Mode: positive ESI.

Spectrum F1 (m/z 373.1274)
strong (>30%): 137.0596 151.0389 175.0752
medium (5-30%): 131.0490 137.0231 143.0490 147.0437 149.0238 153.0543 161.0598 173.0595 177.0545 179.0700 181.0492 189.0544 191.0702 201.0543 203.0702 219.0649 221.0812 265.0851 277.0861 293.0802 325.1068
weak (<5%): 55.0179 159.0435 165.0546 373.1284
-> Ion C20H21O7+, likely [M+H]+ of C20H20O7; structure open. Retention time: 9.0 min.

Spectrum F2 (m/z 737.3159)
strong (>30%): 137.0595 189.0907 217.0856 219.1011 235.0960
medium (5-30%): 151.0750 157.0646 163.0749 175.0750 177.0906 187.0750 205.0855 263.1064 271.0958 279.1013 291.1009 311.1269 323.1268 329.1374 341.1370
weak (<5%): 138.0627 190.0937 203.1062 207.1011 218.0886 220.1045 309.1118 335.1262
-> Candidate ion formulas, none certain: C40H49O13+ (score 0.12, explains 100%). Retention time: 9.0 min.

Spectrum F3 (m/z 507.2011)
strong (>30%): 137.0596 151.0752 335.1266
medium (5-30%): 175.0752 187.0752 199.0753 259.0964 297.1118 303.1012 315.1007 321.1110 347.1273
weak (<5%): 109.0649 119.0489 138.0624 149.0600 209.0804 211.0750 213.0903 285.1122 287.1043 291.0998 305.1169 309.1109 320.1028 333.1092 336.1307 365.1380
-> Fragments: 335.1266 C21H19O4+, 303.1012 C20H15O3+, 151.0752 C9H11O2+, 137.0596 C8H9O2+. Ion C29H31O8+, likely [M+H]+ of C29H30O8; structure open. Retention time: 9.0 min.

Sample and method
The study covers: Bacteria, Fungi
MS platform: Q Exactive Plus
Extract: 50% methanol soak
Material: wood shavings extract
Method: reverse phase LC-MS/MS, Q Exactive Plus
Project: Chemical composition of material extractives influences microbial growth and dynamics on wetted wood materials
Tags: metabolomics, built environment, wood
Accession: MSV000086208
